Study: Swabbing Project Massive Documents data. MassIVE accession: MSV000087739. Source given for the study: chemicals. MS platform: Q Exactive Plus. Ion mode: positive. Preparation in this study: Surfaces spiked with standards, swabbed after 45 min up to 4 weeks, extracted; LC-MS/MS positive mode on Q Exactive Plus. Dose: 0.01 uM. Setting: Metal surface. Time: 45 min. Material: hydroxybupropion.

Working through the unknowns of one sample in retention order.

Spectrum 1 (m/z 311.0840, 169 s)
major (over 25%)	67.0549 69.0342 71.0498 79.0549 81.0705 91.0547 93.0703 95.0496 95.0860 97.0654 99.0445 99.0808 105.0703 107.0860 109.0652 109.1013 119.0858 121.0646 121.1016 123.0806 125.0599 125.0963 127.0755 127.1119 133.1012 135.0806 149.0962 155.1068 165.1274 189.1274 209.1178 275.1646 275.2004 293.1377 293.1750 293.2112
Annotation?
By mass alone: 119.0858 C9H11+, 109.1013 C8H13+, 107.0860 C8H11+, 105.0703 C8H9+, 97.0654 C6H9O+, 95.0860 C7H11+, 93.0703 C7H9+, 91.0547 C7H7+, 81.0705 C6H9+, 79.0549 C6H7+, 71.0498 C4H7O+, 69.0342 C4H5O+, 67.0549 C5H7+. Often a marker: 91.0547 (benzyl or tropylium); isomers are possible. Candidate ion formulas, none certain: C18H16O3P+, score 0.44; C19H16ClO2+, score 0.23.

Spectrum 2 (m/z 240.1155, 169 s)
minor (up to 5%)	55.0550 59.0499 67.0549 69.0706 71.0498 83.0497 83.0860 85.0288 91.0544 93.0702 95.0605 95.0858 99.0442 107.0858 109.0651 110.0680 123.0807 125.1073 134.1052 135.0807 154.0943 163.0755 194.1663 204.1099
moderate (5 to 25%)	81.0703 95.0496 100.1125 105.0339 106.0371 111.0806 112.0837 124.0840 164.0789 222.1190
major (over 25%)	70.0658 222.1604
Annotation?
By mass alone: 100.1125 C6H14N+, 81.0703 C6H9+, 70.0658 C4H8N+. Often a marker: 70.0658 (proline immonium); isomers are possible.

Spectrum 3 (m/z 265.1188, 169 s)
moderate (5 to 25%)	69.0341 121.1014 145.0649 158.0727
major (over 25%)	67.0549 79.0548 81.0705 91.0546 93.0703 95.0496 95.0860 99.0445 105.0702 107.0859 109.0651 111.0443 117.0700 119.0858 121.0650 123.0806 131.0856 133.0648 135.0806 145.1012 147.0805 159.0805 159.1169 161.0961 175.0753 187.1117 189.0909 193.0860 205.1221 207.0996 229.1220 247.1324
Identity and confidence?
Likely Phenylacetylglutamine, NC(=O)CCC(NC(=O)Cc1ccccc1)C(=O)O (C13H16N2O4, [M+H]+). Class: Carboxylic acids and derivatives. A better scan would help confirm this. (p = 0.72).
Annotated peaks: 193.0860 C11H13O3+ (loss of C2H4N2O); 189.0909 C12H13O2+ (loss of CH4N2O2); 175.0753 C11H11O2+ (loss of C2H6N2O2); 161.0961 C11H13O+; 159.1169 C12H15+; 159.0805 C11H11O+; 158.0727 C11H10O+•; 147.0805 C10H11O+; 145.1012 C11H13+; 145.0649 C10H9O+; 135.0806 C9H11O+; 133.0648 C9H9O+; 131.0856 C10H11+; 123.0806 C8H11O+; 121.0650 C8H9O+ from *C(=O)Cc1ccccc1; 119.0858 C9H11+; 117.0700 C9H9+; 111.0443 C6H7O2+; 109.0651 C7H9O+; 107.0859 C8H11+; 105.0702 C8H9+; 99.0445 C5H7O2+; 95.0860 C7H11+; 95.0496 C6H7O+; 93.0703 C7H9+ from *Cc1ccccc1; 91.0546 C7H7+ benzyl/tropylium; 81.0705 C6H9+; 79.0548 C6H7+ from *c1ccccc1; 69.0341 C4H5O+; 67.0549 C5H7+
Candidates for C13H16N2O4 [M+H]+, with the chance of each: Phenylacetylglutamine, NC(=O)CCC(NC(=O)Cc1ccccc1)C(=O)O, p=0.72; other, p=0.28

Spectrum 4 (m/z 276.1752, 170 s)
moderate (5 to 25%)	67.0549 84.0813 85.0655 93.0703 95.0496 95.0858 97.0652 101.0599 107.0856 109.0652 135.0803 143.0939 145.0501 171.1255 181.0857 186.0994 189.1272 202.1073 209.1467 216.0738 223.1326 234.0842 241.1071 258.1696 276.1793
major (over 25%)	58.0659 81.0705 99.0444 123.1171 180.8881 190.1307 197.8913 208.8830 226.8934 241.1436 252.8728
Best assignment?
By mass alone: 123.1171 C9H15+, 95.0858 C7H11+, 93.0703 C7H9+, 85.0655 C5H9O+, 84.0813 C5H10N+, 81.0705 C6H9+, 67.0549 C5H7+, 58.0659 C3H8N+. Often a marker: 84.0813 (lysine or pipecolate immonium); isomers are possible.

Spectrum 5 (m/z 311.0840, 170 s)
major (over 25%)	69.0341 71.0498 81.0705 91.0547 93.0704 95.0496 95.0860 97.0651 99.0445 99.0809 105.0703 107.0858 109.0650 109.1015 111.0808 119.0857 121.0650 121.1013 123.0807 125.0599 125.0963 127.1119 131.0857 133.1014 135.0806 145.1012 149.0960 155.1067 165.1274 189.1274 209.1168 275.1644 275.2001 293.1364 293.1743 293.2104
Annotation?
By mass alone: 145.1012 C11H13+, 131.0857 C10H11+, 119.0857 C9H11+, 109.1015 C8H13+, 107.0858 C8H11+, 105.0703 C8H9+, 95.0860 C7H11+, 93.0704 C7H9+, 91.0547 C7H7+, 81.0705 C6H9+, 71.0498 C4H7O+, 69.0341 C4H5O+. Often a marker: 91.0547 (benzyl or tropylium); isomers are possible.

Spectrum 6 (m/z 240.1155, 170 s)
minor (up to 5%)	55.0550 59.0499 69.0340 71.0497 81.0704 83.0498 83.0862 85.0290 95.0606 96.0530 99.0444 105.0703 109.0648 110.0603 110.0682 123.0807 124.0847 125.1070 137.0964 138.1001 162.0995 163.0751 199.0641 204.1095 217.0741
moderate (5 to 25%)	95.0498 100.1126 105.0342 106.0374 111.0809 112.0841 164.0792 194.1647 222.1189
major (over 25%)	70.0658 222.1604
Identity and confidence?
By mass alone: 100.1126 C6H14N+, 95.0498 C6H7O+, 70.0658 C4H8N+. Often a marker: 70.0658 (proline immonium); isomers are possible.

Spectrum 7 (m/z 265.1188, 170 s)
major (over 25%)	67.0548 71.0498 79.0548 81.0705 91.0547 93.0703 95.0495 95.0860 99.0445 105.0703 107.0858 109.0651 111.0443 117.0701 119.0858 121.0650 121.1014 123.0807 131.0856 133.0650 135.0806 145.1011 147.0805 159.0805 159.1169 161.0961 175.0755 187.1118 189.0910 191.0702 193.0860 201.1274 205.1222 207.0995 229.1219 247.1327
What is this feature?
Composition C13H17N2O4+; not identified further. (p = 0.93).
Annotated peaks: 193.0860 C11H13O3+ (loss of C2H4N2O); 191.0702 C11H11O3+ (loss of C2H6N2O); 189.0910 C12H13O2+ (loss of CH4N2O2); 175.0755 C11H11O2+ (loss of C2H6N2O2); 161.0961 C11H13O+; 159.1169 C12H15+; 159.0805 C11H11O+; 147.0805 C10H11O+; 145.1011 C11H13+; 135.0806 C9H11O+; 133.0650 C9H9O+; 131.0856 C10H11+; 123.0807 C8H11O+; 121.0650 C8H9O+; 119.0858 C9H11+; 117.0701 C9H9+; 111.0443 C6H7O2+; 109.0651 C7H9O+; 107.0858 C8H11+; 105.0703 C8H9+; 99.0445 C5H7O2+; 95.0860 C7H11+; 95.0495 C6H7O+; 93.0703 C7H9+; 91.0547 C7H7+; 81.0705 C6H9+; 79.0548 C6H7+; 71.0498 C4H7O+; 67.0548 C5H7+

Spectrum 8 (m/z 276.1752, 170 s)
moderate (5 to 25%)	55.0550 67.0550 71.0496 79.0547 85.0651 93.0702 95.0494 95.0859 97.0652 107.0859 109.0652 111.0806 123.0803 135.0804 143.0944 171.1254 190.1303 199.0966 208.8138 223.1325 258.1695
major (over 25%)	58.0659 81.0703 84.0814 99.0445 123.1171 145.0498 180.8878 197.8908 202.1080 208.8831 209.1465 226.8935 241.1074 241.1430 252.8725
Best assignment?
By mass alone: 123.1171 C9H15+, 95.0859 C7H11+, 93.0702 C7H9+, 84.0814 C5H10N+, 81.0703 C6H9+, 79.0547 C6H7+, 67.0550 C5H7+, 58.0659 C3H8N+, 55.0550 C4H7+. Often a marker: 84.0814 (lysine or pipecolate immonium); isomers are possible.
